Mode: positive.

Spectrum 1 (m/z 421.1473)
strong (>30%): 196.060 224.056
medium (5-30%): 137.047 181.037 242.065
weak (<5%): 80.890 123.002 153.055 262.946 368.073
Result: Ion C16H25N2O11+, likely [M+NH4]+ of C16H21NO11; structure open. This scan alone may not settle the call. RT = 2.3 min.
Peak assignments: m/z 181.037 C8H7NO4+• | m/z 196.060 C9H10NO4+ | m/z 224.056 C10H10NO5+ loss of C6H15NO6 | m/z 242.065 C10H12NO6+ loss of C6H13NO5
Candidates for C16H21NO11 [M+NH4]+, with the chance of each: COc1ccc2c(c1OC)OC(OC1OC(CO)C(O)C(O)C1O)C(=O)N2O, p=51% | something else, p=49%

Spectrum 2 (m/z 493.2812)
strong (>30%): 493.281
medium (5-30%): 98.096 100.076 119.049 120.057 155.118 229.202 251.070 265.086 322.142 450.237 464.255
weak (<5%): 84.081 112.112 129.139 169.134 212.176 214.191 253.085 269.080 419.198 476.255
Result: [M+H]+ of C28H36N4O4; a weak lead is O=C1C2c3cc(ccc3OC2c2ccc(O)cc2)C2CC(O)=NCCCN1CCCCNCCCN2 or something close to it. RT = 2.3 min.
Peak assignments: m/z 84.081 C5H10N+ | m/z 98.096 C6H12N+ | m/z 100.076 C5H10NO+ | m/z 112.112 C7H14N+ | m/z 119.049 C8H7O+ | m/z 120.057 C8H8O+• | m/z 129.139 C7H17N2+ | m/z 155.118 C8H15N2O+ | m/z 169.134 C9H17N2O+ | m/z 212.176 C11H22N3O+ | m/z 214.191 C11H24N3O+ | m/z 229.202 C11H25N4O+ | m/z 251.070 C16H11O3+ | m/z 253.085 C16H13O3+ | m/z 265.086 C17H13O3+ | m/z 269.080 C16H13O4+ | m/z 419.198 C25H27N2O4+ loss of C3H10N2 | m/z 450.237 C26H32N3O4+ loss of C2H5N | m/z 464.255 C27H34N3O4+ loss of CH3N | m/z 476.255 C28H34N3O4+ loss of NH3 | m/z 493.281 C28H37N4O4+ precursor
Candidates for C28H36N4O4 [M+H]+, with the chance of each: O=C1C2c3cc(ccc3OC2c2ccc(O)cc2)C2CC(O)=NCCCN1CCCCNCCCN2, p=35% | O=C1CC2NCCCNCCCCN(CCCN1)C(=O)C=Cc1ccc(O)c(c1)Oc1ccc2cc1, p=12% | O=C1CC2NCCCNCCCCN(CCCN1)C(=O)C1c3c(cccc32)OC1c1ccc(O)cc1, p=11% | O=C1CC2NCCCCNCCCN(CCCN1)C(=O)C1c3cc2ccc3OC1c1ccc(O)cc1, p=6% | something else, p=36%

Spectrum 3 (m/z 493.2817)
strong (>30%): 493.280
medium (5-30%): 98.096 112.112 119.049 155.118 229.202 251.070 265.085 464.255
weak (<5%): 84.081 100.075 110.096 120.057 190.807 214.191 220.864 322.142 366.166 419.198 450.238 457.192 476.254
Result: [M+H]+ of C28H36N4O4; a weak lead is O=C1C2c3cc(ccc3OC2c2ccc(O)cc2)C2CC(O)=NCCCN1CCCCNCCCN2 or something close to it. Class: 2-arylbenzofuran flavonoids. RT = 2.5 min.
Peak assignments: m/z 84.081 C5H10N+ | m/z 98.096 C6H12N+ | m/z 100.075 C5H10NO+ | m/z 110.096 C7H12N+ | m/z 112.112 C7H14N+ | m/z 119.049 C8H7O+ | m/z 120.057 C8H8O+• | m/z 155.118 C8H15N2O+ | m/z 214.191 C11H24N3O+ | m/z 229.202 C11H25N4O+ | m/z 251.070 C16H11O3+ | m/z 265.085 C17H13O3+ | m/z 419.198 C25H27N2O4+ loss of C3H10N2 | m/z 450.238 C26H32N3O4+ loss of C2H5N | m/z 464.255 C27H34N3O4+ loss of CH3N | m/z 476.254 C28H34N3O4+ loss of NH3 | m/z 493.280 C28H37N4O4+ precursor
Candidates for C28H36N4O4 [M+H]+, with the chance of each: O=C1C2c3cc(ccc3OC2c2ccc(O)cc2)C2CC(O)=NCCCN1CCCCNCCCN2, p=35% | O=C1CC2NCCCNCCCCN(CCCN1)C(=O)C=Cc1ccc(O)c(c1)Oc1ccc2cc1, p=12% | O=C1CC2NCCCNCCCCN(CCCN1)C(=O)C1c3c(cccc32)OC1c1ccc(O)cc1, p=11% | O=C1CC2NCCCCNCCCN(CCCN1)C(=O)C1c3cc2ccc3OC1c1ccc(O)cc1, p=6% | something else, p=36%

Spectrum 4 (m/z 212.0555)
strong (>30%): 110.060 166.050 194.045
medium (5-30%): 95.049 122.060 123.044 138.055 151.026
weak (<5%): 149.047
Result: [M+H]+ of C9H9NO5, probably DIMBOA, COc1ccc2c(c1)OC(O)C(=O)N2O. RT = 2.5 min.
Peak assignments: m/z 95.049 C6H7O+ loss of C3H3NO4 | m/z 110.060 C6H8NO+ loss of C3H2O4 | m/z 122.060 C7H8NO+ loss of C2H2O4 | m/z 123.044 C7H7O2+ loss of C2H3NO3 | m/z 138.055 C7H8NO2+ loss of C2H2O3 | m/z 166.050 C8H8NO3+ loss of CH2O2 | m/z 194.045 C9H8NO4+ loss of H2O
Candidates for C9H9NO5 [M+H]+, with the chance of each: DIMBOA, COc1ccc2c(c1)OC(O)C(=O)N2O, p=80% | something else, p=20%

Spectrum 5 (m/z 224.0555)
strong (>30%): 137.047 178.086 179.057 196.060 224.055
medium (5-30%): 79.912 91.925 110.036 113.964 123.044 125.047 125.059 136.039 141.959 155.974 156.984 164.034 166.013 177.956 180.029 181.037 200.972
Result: Ion formula probably C10H10NO5+. RT = 2.5 min.
Peak assignments: m/z 110.036 C6H6O2+• | m/z 123.044 C7H7O2+ loss of C3H3NO3 | m/z 125.059 C7H9O2+ loss of C3HNO3 | m/z 136.039 C7H6NO2+ loss of C3H4O3 | m/z 137.047 C7H7NO2+• | m/z 164.034 C8H6NO3+ loss of C2H4O2 | m/z 166.013 C7H4NO4+ loss of C3H6O | m/z 179.057 C9H9NO3+• | m/z 180.029 C8H6NO4+ loss of C2H4O | m/z 181.037 C8H7NO4+• | m/z 196.060 C9H10NO4+ loss of CO | m/z 224.055 C10H10NO5+ precursor
Candidates for C10H11NO6 [M+H-H2O]+, with the chance of each: COc1cc(CC(=O)O)c([N+](=O)[O-])cc1OC, p=9% | 2,4-Dihydroxy-7,8-dimethoxy-2H-1,4-benzoxazin-3(4H)-one, COc1ccc2c(c1OC)OC(O)C(=O)N2O, p=9% | something else, p=82%

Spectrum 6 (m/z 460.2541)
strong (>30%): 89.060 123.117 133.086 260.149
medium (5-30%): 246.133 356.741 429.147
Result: Formula candidates: C22H38NO9+ 0.75. The first would be C22H34O9 as [M+NH4]+. If C22H38NO9+: peaks explained: 260.149 C12H22NO5+, 246.133 C11H20NO5+, 133.086 C6H13O3+, 123.117 C9H15+, 89.060 C4H9O2+. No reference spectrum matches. RT = 2.5 min

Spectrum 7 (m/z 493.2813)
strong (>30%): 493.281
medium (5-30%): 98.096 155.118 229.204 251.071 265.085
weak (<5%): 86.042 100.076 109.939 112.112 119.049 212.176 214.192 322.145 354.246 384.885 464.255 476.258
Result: [M+H]+ of C28H36N4O4; a weak lead is O=C1C2c3cc(ccc3OC2c2ccc(O)cc2)C2CC(O)=NCCCN1CCCCNCCCN2 or something close to it. Class: 2-arylbenzofuran flavonoids. RT = 2.5 min.
Peak assignments: m/z 98.096 C6H12N+ | m/z 100.076 C5H10NO+ | m/z 112.112 C7H14N+ | m/z 119.049 C8H7O+ | m/z 155.118 C8H15N2O+ | m/z 212.176 C11H22N3O+ | m/z 214.192 C11H24N3O+ | m/z 251.071 C16H11O3+ | m/z 265.085 C17H13O3+ | m/z 322.145 C20H20NO3+ loss of C8H17N3O | m/z 464.255 C27H34N3O4+ loss of CH3N | m/z 493.281 C28H37N4O4+ precursor
Candidates for C28H36N4O4 [M+H]+, with the chance of each: O=C1C2c3cc(ccc3OC2c2ccc(O)cc2)C2CC(O)=NCCCN1CCCCNCCCN2, p=35% | O=C1CC2NCCCNCCCCN(CCCN1)C(=O)C=Cc1ccc(O)c(c1)Oc1ccc2cc1, p=12% | O=C1CC2NCCCNCCCCN(CCCN1)C(=O)C1c3c(cccc32)OC1c1ccc(O)cc1, p=11% | O=C1CC2NCCCCNCCCN(CCCN1)C(=O)C1c3cc2ccc3OC1c1ccc(O)cc1, p=6% | something else, p=36%

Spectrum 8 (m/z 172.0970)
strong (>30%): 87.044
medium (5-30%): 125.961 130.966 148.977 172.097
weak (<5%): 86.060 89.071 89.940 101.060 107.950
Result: Ion formula probably C8H14NO3+. Possibly formed in the source. RT = 2.6 min.
Peak assignments: m/z 87.044 C4H7O2+ loss of C4H7NO | m/z 172.097 C8H14NO3+ precursor

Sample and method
Organism: Zea mays, Bacillus subtilis
Instrument: Q-Exactive
Preparation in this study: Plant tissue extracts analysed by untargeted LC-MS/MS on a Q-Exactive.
Sample metadata: time: time point T3; material: root
Title: Corn Time Laps II
